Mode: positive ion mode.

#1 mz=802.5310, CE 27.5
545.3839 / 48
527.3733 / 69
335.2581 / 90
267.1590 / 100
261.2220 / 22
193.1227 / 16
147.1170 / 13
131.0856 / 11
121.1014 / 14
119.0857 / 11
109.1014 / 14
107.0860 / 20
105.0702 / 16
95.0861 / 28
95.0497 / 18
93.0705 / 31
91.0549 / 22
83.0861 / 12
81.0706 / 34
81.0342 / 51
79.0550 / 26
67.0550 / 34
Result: Small ions: 147.1170 C11H15+, 131.0856 C10H11+, 121.1014 C9H13+, 119.0857 C9H11+, 109.1014 C8H13+, 107.0860 C8H11+, 105.0702 C8H9+, 95.0861 C7H11+, 95.0497 C6H7O+, 93.0705 C7H9+, 83.0861 C6H11+.

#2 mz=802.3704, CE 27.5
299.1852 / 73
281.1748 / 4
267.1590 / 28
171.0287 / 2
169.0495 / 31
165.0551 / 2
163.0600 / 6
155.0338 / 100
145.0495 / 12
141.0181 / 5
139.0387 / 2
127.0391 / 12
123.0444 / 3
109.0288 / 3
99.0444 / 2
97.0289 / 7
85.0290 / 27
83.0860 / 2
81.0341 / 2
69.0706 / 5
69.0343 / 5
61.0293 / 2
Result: Small ions: 169.0495 C8H9O4+, 163.0600 C6H11O5+, 155.0338 C7H7O4+, 145.0495 C6H9O4+, 141.0181 C6H5O4+, 127.0391 C6H7O3+, 97.0289 C5H5O2+, 85.0290 C4H5O2+.

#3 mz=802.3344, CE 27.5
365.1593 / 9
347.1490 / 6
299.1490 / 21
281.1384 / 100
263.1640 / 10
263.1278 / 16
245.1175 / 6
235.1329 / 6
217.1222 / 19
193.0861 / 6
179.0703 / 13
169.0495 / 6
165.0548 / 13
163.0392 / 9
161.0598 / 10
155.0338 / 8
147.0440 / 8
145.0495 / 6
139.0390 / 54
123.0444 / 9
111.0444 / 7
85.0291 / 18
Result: Ion formula probably C33H56NO21+. Confidence 0.60.
Peak formulas, by exact mass: 85.0291 = C4H5O2+ | 111.0444 = C6H7O2+ | 123.0444 = C7H7O2+ | 139.0390 = C7H7O3+ | 145.0495 = C6H9O4+ | 147.0440 = C9H7O2+ | 155.0338 = C7H7O4+ | 161.0598 = C10H9O2+ | 163.0392 = C9H7O3+ | 165.0548 = C9H9O3+ | 169.0495 = C8H9O4+ | 179.0703 = C10H11O3+ | 193.0861 = C11H13O3+ | 217.1222 = C14H17O2+ | 235.1329 = C14H19O3+ | 245.1175 = C15H17O3+ | 263.1278 = C15H19O4+ | 263.1640 = C16H23O3+ | 281.1384 = C15H21O5+ | 299.1490 = C15H23O6+ | 347.1490 = C19H23O6+ | 365.1593 = C19H25O7+

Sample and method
Study organism: Ardisia japonica
Mass spectrometer: Q Exactive
Dataset: Reference metabolome of Ardisia japonica, several tissues, redundant spectra removed
